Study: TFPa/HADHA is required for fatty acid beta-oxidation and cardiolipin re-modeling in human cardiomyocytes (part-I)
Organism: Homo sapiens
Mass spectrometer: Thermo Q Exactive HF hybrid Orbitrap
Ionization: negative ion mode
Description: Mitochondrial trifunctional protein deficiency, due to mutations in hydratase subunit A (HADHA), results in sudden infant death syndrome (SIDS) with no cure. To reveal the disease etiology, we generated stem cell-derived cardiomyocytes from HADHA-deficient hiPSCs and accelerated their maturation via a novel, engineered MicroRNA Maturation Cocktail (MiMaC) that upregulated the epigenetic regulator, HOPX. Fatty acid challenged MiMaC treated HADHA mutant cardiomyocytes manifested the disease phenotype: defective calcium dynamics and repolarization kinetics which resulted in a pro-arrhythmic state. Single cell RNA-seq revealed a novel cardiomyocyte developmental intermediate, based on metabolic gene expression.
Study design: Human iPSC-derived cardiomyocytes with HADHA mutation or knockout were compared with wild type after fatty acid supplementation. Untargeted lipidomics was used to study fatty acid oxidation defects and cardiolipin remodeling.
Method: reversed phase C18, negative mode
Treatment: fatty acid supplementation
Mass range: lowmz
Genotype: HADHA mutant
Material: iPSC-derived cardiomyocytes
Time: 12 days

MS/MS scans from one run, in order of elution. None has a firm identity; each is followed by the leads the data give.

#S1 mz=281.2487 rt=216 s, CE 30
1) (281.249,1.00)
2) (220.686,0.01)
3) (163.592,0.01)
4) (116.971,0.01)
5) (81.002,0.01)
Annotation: Reads as inorganic or metal-containing ion. This scan alone may not settle the call. Estimated probability 0.78.

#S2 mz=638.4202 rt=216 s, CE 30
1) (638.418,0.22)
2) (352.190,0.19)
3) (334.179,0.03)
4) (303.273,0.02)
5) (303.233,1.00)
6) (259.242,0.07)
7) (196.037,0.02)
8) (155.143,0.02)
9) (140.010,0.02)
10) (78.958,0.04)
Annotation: A weak lead: PE O-30:5, C35H62NO7P, [M-H]-. Estimated probability 0.57.
Peak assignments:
- 259.242: C19H31-
- 303.233: C20H31O2-
- 352.190: C15H31NO6P-
- 638.418: C35H61NO7P- (precursor)

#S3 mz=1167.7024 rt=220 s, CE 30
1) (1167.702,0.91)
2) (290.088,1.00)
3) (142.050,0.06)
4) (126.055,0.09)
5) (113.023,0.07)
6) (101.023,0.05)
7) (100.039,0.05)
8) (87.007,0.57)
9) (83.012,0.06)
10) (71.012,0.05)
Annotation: Best ion formula, uncertain: C57H103N2O22-. Estimated probability 0.70.
Peak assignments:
- 290.088: C11H16NO8-
- 1167.702: C57H103N2O22- (precursor)

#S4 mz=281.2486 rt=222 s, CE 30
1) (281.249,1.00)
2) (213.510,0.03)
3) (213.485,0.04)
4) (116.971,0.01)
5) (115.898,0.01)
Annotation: Reads as inorganic or metal-containing ion. This scan alone may not settle the call. Estimated probability 0.78.

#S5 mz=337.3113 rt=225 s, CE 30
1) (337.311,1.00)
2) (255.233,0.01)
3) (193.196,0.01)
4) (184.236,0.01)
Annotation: Likely formula C22H42O2 ([M-H]-, ion C22H41O2-). Estimated probability 0.74.
Peak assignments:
- 193.196: C14H25- (loss of C8H16O2)
- 255.233: C16H31O2- (loss of C6H10)
- 337.311: C22H41O2- (precursor)

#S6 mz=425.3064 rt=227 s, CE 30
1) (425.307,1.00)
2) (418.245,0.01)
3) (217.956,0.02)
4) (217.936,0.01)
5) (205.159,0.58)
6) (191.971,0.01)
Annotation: Best ion formula, uncertain: C28H41O3-. Estimated probability 0.90.
Peak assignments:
- 205.159: C14H21O-
- 425.307: C28H41O3- (precursor)

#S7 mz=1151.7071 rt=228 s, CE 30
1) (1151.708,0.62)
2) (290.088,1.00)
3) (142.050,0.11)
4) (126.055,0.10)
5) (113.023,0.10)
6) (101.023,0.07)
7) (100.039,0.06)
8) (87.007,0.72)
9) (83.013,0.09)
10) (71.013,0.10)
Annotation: Best ion formula, uncertain: C57H103N2O21-. This spectrum alone may not be enough to confirm it. Estimated probability 0.73.
Peak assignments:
- 142.050: C6H8NO3-
- 290.088: C11H16NO8-
- 1151.708: C57H103N2O21- (precursor)
Candidates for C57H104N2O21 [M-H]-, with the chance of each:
- GM3 d18:1/16:0, CCCCCCCCCCCCCC=CC(O)C(COC1OC(CO)C(OC2OC(CO)C(O)C(OC3(C(=O)O)CC(O)C(NC(C)=O)C(C(O)C(O)CO)O3)C2O)C(O)C1O)NC(=O)CCCCCCCCCCCCCCC 23%
- GM3 d20:1/14:0, CCCCCCCCCCCCCCCC=CC(O)C(COC1OC(CO)C(OC2OC(CO)C(O)C(OC3(C(=O)O)CC(O)C(NC(C)=O)C(C(O)C(O)CO)O3)C2O)C(O)C1O)NC(=O)CCCCCCCCCCCCC 6%
- none of these 71%

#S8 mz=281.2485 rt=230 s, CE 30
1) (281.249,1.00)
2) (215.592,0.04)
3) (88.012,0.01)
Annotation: The ion is C18H33O2-. May be an in-source fragment.

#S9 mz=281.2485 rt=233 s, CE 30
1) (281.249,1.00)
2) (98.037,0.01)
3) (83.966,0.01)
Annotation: The ion is C18H33O2-. May be an in-source fragment.

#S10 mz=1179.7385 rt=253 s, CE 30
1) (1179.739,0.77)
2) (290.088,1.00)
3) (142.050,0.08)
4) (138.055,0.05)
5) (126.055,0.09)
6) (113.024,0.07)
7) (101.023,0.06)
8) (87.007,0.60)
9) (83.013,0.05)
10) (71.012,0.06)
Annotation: Likely formula C59H108N2O21 ([M-H]-, ion C59H107N2O21-). Likely class: Sphingolipids. Estimated probability 0.92.
Peak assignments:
- 113.024: C5H5O3-
- 138.055: C7H8NO2-
- 290.088: C11H16NO8-
- 1179.739: C59H107N2O21- (precursor)
Candidates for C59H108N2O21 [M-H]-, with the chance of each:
- GM3 d18:1/18:0, CCCCCCCCCCCCCC=CC(O)C(COC1OC(CO)C(OC2OC(CO)C(O)C(OC3(C(=O)O)CC(O)C(NC(C)=O)C(C(O)C(O)CO)O3)C2O)C(O)C1O)NC(=O)CCCCCCCCCCCCCCCCC 27%
- GM3 d20:1/16:0, CCCCCCCCCCCCCCCC=CC(O)C(COC1OC(CO)C(OC2OC(CO)C(O)C(OC3(C(=O)O)CC(O)C(NC(C)=O)C(C(O)C(O)CO)O3)C2O)C(O)C1O)NC(=O)CCCCCCCCCCCCCCC 13%
- CCCCCCCCCCCCCCCCC=CC(O)C(COC1OC(CO)C(OC2OC(CO)C(O)C(OC3(C(=O)O)CC(O)C(NC(C)=O)C(C(O)C(O)CO)O3)C2O)C(O)C1O)NC(=O)CCCCCCCCCCCCCC 4%
- CCCCCCCCCCCCCCCCCC=CC(O)C(COC1OC(CO)C(OC2OC(CO)C(O)C(OC3(C(=O)O)CC(O)C(NC(C)=O)C(C(O)C(O)CO)O3)C2O)C(O)C1O)NC(=O)CCCCCCCCCCCCC 4%
- CCCCCCCCCCC=CC(O)C(COC1OC(CO)C(OC2OC(CO)C(O)C(OC3(C(=O)O)CC(O)C(NC(C)=O)C(C(O)C(O)CO)O3)C2O)C(O)C1O)NC(=O)CCCCCCCCCCCCCCCCCCCC 3%
- none of these 49%

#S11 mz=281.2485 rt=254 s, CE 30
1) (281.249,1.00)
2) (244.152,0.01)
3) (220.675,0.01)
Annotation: The ion is C18H33O2-. May be an in-source fragment.

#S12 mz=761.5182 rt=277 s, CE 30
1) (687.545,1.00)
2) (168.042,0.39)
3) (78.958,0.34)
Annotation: The ion is C40H75NO10P-. The selected precursor is its M+1 isotope peak. The spectrum may be mixed.

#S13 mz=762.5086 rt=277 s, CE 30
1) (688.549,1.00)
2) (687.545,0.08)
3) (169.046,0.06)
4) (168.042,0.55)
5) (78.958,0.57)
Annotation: Best ion formula, uncertain: C43H73NO8P-. The spectrum may be mixed.

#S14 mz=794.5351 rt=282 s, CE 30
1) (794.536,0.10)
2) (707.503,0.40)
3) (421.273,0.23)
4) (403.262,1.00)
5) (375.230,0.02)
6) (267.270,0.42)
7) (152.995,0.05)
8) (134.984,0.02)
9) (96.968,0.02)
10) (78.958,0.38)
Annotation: A weak lead: PS O-38:5, C44H78NO9P, [M-H]-. Estimated probability 0.55.
Peak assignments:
- 152.995: C3H6O5P-
- 267.270: C18H35O-
- 403.262: C21H40O5P-
- 421.273: C21H42O6P-
- 707.503: C41H72O7P- (loss of C3H5NO2)
- 794.536: C44H77NO9P- (precursor)

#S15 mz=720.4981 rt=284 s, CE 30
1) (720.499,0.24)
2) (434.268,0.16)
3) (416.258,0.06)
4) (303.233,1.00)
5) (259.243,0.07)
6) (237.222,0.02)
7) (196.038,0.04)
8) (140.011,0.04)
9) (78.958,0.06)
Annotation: A weak lead: PE O-36:6, C41H72NO7P, [M-H]-. Estimated probability 0.61.
Peak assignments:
- 196.038: C5H11NO5P-
- 259.243: C19H31-
- 303.233: C20H31O2-
- 416.258: C21H39NO5P-
- 434.268: C21H41NO6P-
- 720.499: C41H71NO7P- (precursor)

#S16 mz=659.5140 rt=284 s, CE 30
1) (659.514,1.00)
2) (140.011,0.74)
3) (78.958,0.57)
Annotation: The ion is C36H72N2O6P-.

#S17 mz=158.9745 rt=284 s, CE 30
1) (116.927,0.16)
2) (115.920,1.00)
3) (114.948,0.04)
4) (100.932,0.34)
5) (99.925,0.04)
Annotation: Reads as inorganic or metal-containing ion. Estimated probability 0.80.

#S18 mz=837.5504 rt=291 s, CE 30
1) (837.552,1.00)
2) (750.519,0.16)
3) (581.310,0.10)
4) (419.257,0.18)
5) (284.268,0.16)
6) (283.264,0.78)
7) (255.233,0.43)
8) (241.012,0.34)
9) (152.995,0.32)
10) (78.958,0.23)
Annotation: [M-H]- of PS 40:5, C46H80NO10P. The selected precursor is its M+1 isotope peak. Estimated probability 0.93.

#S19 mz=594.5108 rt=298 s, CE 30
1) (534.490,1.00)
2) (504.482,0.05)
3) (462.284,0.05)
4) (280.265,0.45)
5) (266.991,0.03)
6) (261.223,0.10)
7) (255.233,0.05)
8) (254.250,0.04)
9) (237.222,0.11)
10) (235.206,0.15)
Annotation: A weak lead: Cer 34:2;O2, C34H65NO3, [M+CH3COO]-. Estimated probability 0.64.
Peak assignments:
- 235.206: C16H27O-
- 237.222: C16H29O-
- 255.233: C16H31O2-
- 261.223: C18H29O-
- 280.265: C18H34NO-
- 534.490: C34H64NO3- (loss of C2H4O2)

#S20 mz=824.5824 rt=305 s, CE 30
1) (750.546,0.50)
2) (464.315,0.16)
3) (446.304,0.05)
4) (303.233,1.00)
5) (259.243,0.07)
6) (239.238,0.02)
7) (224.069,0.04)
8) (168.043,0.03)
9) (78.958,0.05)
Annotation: A weak lead: PC O-36:5, C44H80NO7P, [M+CH3COO]-. Estimated probability 0.57.
Peak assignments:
- 259.243: C19H31-
- 303.233: C20H31O2-
- 446.304: C23H45NO5P-
- 464.315: C23H47NO6P-
- 750.546: C43H77NO7P- (loss of C3H6O2)

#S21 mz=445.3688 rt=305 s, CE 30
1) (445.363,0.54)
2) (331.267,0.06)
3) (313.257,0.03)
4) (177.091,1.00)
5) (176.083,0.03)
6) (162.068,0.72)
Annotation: Candidate ion formulas, none certain: C23H50N4O2P-, score 0.29.

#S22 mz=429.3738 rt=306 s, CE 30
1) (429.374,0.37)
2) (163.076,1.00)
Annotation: [M-H]- of C29H50O2; probably alpha-Tocopherol, Cc1c(C)c2c(c(C)c1O)CCC(C)(CCCC(C)CCCC(C)CCCC(C)C)O2 or a near isomer. Likely class: Prenol lipids. This scan alone may not settle the call. Estimated probability 0.76.
Peak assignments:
- 163.076: C10H11O2-
- 429.374: C29H49O2- (precursor)
Candidates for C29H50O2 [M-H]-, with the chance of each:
- alpha-Tocopherol, Cc1c(C)c2c(c(C)c1O)CCC(C)(CCCC(C)CCCC(C)CCCC(C)C)O2 28%
- Cc1c(C)c2c(c(C)c1O)CCC(C)(CCCC(C)CC(C)CCCCCC(C)C)O2 10%
- CCC(CCCC(C)CCCC(C)C)CCC1(C)CCc2c(C)c(O)c(C)c(C)c2O1 5%
- CCCCCCC(C)CCCC(C)CCCC1(C)CCc2c(C)c(O)c(C)c(C)c2O1 5%
- CCc1c(O)cc(C)c2c1CCC(C)(CCCC(C)CCCC(C)CCCC(C)C)O2 4%
- none of these 48%

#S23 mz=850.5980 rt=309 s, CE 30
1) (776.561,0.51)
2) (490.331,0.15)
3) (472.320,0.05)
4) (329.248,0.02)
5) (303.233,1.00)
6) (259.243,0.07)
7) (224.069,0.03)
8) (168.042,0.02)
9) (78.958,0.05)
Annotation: A weak lead: PC O-38:6, C46H82NO7P, [M+CH3COO]-. Estimated probability 0.58.
Peak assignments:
- 259.243: C19H31-
- 303.233: C20H31O2-
- 472.320: C25H47NO5P-
- 490.331: C25H49NO6P-
- 776.561: C45H79NO7P- (loss of C3H6O2)

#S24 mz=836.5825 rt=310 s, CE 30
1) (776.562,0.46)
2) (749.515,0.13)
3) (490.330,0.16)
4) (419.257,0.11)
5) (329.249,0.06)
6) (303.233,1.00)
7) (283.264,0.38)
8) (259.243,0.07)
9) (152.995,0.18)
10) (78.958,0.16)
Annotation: A weak lead: PC O-38:6, C46H82NO7P, [M+HCOO]-. Estimated probability 0.53.
Peak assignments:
- 152.995: C3H6O5P-
- 259.243: C19H31-
- 283.264: C18H35O2-
- 303.233: C20H31O2-
- 329.249: C22H33O2-
- 419.257: C21H40O6P-
- 490.330: C25H49NO6P-
- 749.515: C46H72NO5P-•

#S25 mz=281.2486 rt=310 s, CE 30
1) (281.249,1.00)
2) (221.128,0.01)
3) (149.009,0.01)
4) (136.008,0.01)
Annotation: Best ion formula, uncertain: C18H33O2-. May be an in-source fragment.

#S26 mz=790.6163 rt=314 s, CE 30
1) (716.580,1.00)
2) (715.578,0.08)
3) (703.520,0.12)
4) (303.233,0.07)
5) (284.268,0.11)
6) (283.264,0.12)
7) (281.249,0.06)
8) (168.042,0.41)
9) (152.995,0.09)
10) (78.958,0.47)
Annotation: The ion is C43H86N2O8P-. The selected precursor is its M+1 isotope peak.

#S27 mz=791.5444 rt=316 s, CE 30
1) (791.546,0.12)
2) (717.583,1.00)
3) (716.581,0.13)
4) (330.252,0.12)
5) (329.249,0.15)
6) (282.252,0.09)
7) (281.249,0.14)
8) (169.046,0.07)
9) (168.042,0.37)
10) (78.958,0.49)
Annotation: Best ion formula, uncertain: C45H77NO8P-. The selected precursor is its M+1 isotope peak. The spectrum may be mixed.

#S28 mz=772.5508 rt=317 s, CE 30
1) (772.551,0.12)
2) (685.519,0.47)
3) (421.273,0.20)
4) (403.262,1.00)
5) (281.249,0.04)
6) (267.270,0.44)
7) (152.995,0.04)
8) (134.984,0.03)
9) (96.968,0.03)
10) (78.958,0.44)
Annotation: A weak lead: PS O-36:2, C42H80NO9P, [M-H]-. Estimated probability 0.55.
Peak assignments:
- 267.270: C18H35O-
- 403.262: C21H40O5P-
- 421.273: C21H42O6P-
- 685.519: C39H74O7P- (loss of C3H5NO2)
- 772.551: C42H79NO9P- (precursor)

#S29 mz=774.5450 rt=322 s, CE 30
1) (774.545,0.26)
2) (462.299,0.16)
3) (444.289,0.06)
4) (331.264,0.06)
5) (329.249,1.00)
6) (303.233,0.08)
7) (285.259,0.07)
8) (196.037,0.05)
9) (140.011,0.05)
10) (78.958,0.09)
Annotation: A weak lead: PE O-40:7, C45H78NO7P, [M-H]-. Estimated probability 0.54.
Peak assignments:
- 140.011: C2H7NO4P-
- 196.037: C5H11NO5P-
- 285.259: C21H33-
- 303.233: C20H31O2-
- 329.249: C22H33O2-
- 331.264: C22H35O2-
- 444.289: C23H43NO5P-
- 462.299: C23H45NO6P-
- 774.545: C45H77NO7P- (precursor)

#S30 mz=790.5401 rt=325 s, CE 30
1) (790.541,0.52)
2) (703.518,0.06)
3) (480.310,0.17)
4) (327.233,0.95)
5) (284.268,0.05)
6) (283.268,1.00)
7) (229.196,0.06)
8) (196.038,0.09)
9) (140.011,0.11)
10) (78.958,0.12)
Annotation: The ion is C45H77NO8P-. Likely class: Glycerophospholipids. Estimated probability 1.00.
Peak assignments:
- 140.011: C2H7NO4P-
- 196.038: C5H11NO5P-
- 229.196: C17H25-
- 327.233: C22H31O2-
- 480.310: C23H47NO7P-
- 790.541: C45H77NO8P- (precursor)

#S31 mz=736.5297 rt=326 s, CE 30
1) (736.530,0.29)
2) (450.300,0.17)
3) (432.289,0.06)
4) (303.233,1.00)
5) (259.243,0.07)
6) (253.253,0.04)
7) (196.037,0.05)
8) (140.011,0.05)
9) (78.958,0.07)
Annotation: Best ion formula, uncertain: C42H75NO7P-.
Peak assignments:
- 140.011: C2H7NO4P-
- 196.037: C5H11NO5P-
- 259.243: C19H31-
- 303.233: C20H31O2-
- 432.289: C22H43NO5P-
- 450.300: C22H45NO6P-
- 736.530: C42H75NO7P- (precursor)

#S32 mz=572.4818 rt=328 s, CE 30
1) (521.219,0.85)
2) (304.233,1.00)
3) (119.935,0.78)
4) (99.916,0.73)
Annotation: The ion is C34H67ClNO3-. This ion alone may not settle the call. Much of the strong signal is not assigned to this ion.

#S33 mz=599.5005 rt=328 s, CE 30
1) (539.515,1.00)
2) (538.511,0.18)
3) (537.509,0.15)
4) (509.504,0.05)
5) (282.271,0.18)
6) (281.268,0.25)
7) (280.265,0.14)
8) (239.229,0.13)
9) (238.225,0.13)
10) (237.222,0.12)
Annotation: Reads as inorganic or metal-containing ion. This scan alone may not settle the call. Estimated probability 0.78.

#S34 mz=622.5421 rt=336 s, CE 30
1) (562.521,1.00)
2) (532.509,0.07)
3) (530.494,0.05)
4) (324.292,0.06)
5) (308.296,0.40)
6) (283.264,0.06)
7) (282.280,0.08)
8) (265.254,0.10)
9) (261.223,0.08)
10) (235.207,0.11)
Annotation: A weak lead: Cer 36:2;O2, C36H69NO3, [M+CH3COO]-. Estimated probability 0.65.
Peak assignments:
- 235.207: C16H27O-
- 261.223: C18H29O-
- 265.254: C18H33O-
- 282.280: C18H36NO-
- 283.264: C18H35O2-
- 308.296: C20H38NO-
- 324.292: C20H38NO2-
- 530.494: C35H64NO2- (loss of C3H8O3)
- 532.509: C35H66NO2- (loss of C3H6O3)
- 562.521: C36H68NO3- (loss of C2H4O2)
